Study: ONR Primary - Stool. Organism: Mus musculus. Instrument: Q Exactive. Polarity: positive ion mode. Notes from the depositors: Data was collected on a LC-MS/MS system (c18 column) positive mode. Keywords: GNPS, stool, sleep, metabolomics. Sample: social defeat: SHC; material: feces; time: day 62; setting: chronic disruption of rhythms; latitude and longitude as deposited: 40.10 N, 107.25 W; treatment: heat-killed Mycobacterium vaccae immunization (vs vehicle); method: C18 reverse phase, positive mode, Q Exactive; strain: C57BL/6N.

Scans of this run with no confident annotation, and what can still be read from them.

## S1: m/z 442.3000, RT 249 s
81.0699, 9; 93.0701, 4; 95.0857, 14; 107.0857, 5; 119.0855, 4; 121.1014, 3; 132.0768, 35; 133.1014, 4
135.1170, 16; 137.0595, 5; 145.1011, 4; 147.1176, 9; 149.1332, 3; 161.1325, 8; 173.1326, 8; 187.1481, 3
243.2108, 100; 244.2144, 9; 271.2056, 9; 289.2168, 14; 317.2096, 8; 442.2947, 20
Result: By mass alone: 173.1326 C13H17+, 161.1325 C12H17+, 147.1176 C11H15+, 135.1170 C10H15+, 107.0857 C8H11+, 95.0857 C7H11+, 81.0699 C6H9+.

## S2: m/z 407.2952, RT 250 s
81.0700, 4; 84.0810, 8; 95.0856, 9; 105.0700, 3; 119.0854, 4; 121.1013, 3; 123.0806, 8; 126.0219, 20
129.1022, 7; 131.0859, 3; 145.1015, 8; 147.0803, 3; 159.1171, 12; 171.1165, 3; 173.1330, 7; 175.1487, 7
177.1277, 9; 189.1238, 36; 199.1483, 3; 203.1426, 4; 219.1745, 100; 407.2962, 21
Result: Tentative composition C28H39O2+. Another ion of the same compound would help confirm this. Confidence 0.75.
Peak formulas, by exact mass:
- m/z 81.0700 C6H9+
- m/z 95.0856 C7H11+
- m/z 123.0806 C8H11O+
- m/z 145.1015 C11H13+
- m/z 159.1171 C12H15+
- m/z 173.1330 C13H17+
- m/z 175.1487 C13H19+
- m/z 177.1277 C12H17O+
- m/z 203.1426 C14H19O+
- m/z 219.1745 C15H23O+
- m/z 407.2962 precursor

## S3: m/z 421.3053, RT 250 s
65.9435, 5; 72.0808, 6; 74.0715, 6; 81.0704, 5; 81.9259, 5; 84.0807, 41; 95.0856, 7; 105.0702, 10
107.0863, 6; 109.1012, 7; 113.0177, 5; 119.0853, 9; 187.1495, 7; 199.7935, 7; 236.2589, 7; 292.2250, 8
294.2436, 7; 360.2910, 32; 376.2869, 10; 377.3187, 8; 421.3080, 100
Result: Tentative composition C24H41N2O4+. This scan alone may not settle the call. Confidence 0.74.
Peak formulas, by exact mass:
- m/z 72.0808 C4H10N+
- m/z 81.0704 C6H9+
- m/z 84.0807 C5H10N+
- m/z 95.0856 C7H11+
- m/z 105.0702 C8H9+
- m/z 107.0863 C8H11+
- m/z 109.1012 C8H13+
- m/z 119.0853 C9H11+
- m/z 294.2436 C18H32NO2+
- m/z 360.2910 C23H38NO2+ (loss of CH3NO2)
- m/z 421.3080 precursor

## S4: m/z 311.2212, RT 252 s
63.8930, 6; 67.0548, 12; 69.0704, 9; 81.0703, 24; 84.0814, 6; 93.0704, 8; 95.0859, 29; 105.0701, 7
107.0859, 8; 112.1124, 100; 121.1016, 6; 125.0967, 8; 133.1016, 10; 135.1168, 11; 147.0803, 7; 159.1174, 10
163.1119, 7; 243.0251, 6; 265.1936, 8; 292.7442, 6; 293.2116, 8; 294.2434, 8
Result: Tentative composition C18H31O4+. This scan alone may not settle the call.

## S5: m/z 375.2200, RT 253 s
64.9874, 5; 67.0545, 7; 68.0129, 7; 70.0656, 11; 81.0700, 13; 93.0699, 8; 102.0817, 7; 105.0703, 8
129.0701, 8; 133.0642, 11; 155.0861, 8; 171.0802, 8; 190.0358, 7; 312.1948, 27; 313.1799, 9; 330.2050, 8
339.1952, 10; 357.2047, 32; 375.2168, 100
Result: By mass alone: 155.0861 C12H11+, 129.0701 C10H9+, 105.0703 C8H9+, 93.0699 C7H9+, 81.0700 C6H9+, 70.0656 C4H8N+, 68.0129 C3H2NO+, 67.0545 C5H7+. Commonly read as 70.0656 (proline immonium), though other structures fit.

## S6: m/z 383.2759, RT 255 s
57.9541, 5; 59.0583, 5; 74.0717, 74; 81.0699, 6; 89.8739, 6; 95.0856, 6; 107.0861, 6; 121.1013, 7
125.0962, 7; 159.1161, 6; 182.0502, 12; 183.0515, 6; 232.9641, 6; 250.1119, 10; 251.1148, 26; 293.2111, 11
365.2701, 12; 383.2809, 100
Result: By mass alone: 125.0962 C8H13O+, 121.1013 C9H13+, 107.0861 C8H11+, 95.0856 C7H11+, 81.0699 C6H9+, 74.0717 C2H8N3+.

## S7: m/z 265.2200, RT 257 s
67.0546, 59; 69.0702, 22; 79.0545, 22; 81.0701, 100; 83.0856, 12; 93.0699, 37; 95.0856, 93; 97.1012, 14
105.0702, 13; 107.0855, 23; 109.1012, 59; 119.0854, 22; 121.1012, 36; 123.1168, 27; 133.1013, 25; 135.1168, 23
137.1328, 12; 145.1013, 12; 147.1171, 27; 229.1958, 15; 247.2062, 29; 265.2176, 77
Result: Unknown.

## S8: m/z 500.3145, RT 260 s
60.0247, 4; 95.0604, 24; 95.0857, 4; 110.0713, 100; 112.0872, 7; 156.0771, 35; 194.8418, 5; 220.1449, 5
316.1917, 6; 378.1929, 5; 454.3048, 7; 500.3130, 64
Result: By mass alone: 156.0771 C6H10N3O2+, 112.0872 C5H10N3+, 110.0713 C5H8N3+, 95.0604 C5H7N2+. Commonly read as 110.0713 (histidine immonium), though other structures fit.

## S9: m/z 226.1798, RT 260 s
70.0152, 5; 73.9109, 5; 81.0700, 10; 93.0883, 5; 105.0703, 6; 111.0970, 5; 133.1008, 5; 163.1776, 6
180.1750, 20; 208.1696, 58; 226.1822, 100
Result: Ranked ion formulas (unconfirmed): C13H24NO2+ (56% of fragment height). Top candidate: [M+H]+ of C13H23NO2. Under C13H24NO2+: main product ions: 208.1696 C13H22NO+, 180.1750 C12H22N+, 133.1008 C10H13+, 105.0703 C8H9+, 81.0700 C6H9+. Mass differences fit H2O to 208.1696, CH2O2 to 180.1750.

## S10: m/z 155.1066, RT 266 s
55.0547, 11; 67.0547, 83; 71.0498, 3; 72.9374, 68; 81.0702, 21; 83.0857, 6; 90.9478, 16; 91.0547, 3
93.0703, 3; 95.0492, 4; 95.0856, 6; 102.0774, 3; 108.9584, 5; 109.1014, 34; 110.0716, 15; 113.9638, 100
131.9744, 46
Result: C9H15O2+; most likely C9H14O2 as [M+H]+. No structure assigned.

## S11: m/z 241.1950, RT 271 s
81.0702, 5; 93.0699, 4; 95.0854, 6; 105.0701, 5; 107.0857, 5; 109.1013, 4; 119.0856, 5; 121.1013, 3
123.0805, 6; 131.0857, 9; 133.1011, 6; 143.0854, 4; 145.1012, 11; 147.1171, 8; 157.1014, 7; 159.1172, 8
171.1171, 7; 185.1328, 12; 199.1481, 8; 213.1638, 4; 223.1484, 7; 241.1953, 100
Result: C18H25+; most likely C18H28O2 as [M+H-2H2O]+. No structure assigned. Confidence 0.81.
Peak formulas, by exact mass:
- m/z 81.0702 C6H9+
- m/z 93.0699 C7H9+
- m/z 95.0854 C7H11+
- m/z 105.0701 C8H9+
- m/z 107.0857 C8H11+
- m/z 109.1013 C8H13+
- m/z 119.0856 C9H11+
- m/z 121.1013 C9H13+
- m/z 131.0857 C10H11+
- m/z 133.1011 C10H13+
- m/z 143.0854 C11H11+ (loss of C7H14)
- m/z 145.1012 C11H13+ (loss of C7H12)
- m/z 147.1171 C11H15+ (loss of C7H10)
- m/z 157.1014 C12H13+ (loss of C6H12)
- m/z 159.1172 C12H15+ (loss of C6H10)
- m/z 171.1171 C13H15+ (loss of C5H10)
- m/z 185.1328 C14H17+ (loss of C4H8)
- m/z 199.1481 C15H19+ (loss of C3H6)
- m/z 213.1638 C16H21+ (loss of C2H4)
- m/z 241.1953 precursor
Structure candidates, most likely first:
- 0.26 19 norandrosterone, CC12CCC3C4CCC(O)CC4CCC3C1CCC2=O as [M+H-2H2O]+
- 0.08 CC1=C2CCC3C4=C(CCC3C2CC1)CC(O)CC4 as [M+H-H2O]+
- 0.03 CC12CCC3C4=C(CCCC4)CCC3C1CCC2=O as [M+H-H2O]+
- 0.63 something else

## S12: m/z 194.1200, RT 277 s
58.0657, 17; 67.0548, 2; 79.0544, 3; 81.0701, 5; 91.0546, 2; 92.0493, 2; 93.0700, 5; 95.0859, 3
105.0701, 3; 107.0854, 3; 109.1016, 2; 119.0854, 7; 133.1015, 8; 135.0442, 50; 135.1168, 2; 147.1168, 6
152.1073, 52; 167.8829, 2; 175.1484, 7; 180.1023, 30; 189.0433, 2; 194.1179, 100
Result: By mass alone: 58.0657 C3H8N+.

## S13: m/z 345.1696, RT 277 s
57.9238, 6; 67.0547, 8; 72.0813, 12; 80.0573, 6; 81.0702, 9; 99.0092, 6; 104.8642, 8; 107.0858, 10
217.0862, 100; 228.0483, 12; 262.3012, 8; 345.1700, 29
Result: C20H25O5+; most likely C20H24O5 as [M+H]+. No structure assigned. This scan alone may not settle the call. Confidence 0.93.
Peak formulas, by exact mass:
- m/z 67.0547 C5H7+
- m/z 81.0702 C6H9+
- m/z 107.0858 C8H11+
- m/z 217.0862 C13H13O3+
- m/z 345.1700 precursor
Structure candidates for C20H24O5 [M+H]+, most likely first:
- 0.17 CC(C(=O)O)c1ccc2c(c1)C(=O)CC1C(C)(C(=O)O)CCCC21C (in silico)
- 0.05 CC1(C(=O)O)CCCC2(C)C3=C(CCC12)C(=O)C1=C(CC3)C(=O)OC1
- 0.78 something else

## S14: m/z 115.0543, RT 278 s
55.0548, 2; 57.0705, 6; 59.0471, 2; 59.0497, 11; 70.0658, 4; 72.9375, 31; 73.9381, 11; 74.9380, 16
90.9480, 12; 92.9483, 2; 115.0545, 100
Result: No annotation.

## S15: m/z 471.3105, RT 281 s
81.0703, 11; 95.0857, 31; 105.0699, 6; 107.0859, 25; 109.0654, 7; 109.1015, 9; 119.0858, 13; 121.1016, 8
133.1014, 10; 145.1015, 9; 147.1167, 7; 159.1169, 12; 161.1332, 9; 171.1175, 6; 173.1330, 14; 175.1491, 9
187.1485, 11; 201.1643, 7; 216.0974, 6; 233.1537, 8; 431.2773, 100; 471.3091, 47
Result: Tentative composition C27H44NaO5+. Confidence 0.61.
Peak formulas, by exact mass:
- m/z 81.0703 C6H9+
- m/z 95.0857 C7H11+
- m/z 105.0699 C8H9+
- m/z 107.0859 C8H11+
- m/z 109.0654 C7H9O+
- m/z 109.1015 C8H13+
- m/z 119.0858 C9H11+
- m/z 121.1016 C9H13+
- m/z 133.1014 C10H13+
- m/z 145.1015 C11H13+
- m/z 147.1167 C11H15+
- m/z 159.1169 C12H15+
- m/z 161.1332 C12H17+
- m/z 171.1175 C13H15+
- m/z 173.1330 C13H17+
- m/z 175.1491 C13H19+
- m/z 187.1485 C14H19+
- m/z 201.1643 C15H21+
- m/z 233.1537 C15H21O2+
- m/z 431.2773 C24H40NaO5+ (loss of C3H4)
- m/z 471.3091 precursor
Structure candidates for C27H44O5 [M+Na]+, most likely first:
- 0.06 C=CCC1C(O)C2C(CC(O)C3(C)C(C(C)CCC(=O)O)CCC23)C2(C)CCC(O)CC12
- 0.05 C=CCOC(=O)CCC(C)C1CCC2C3C(O)CC4CC(O)CCC4(C)C3CC(O)C12C
- 0.89 something else
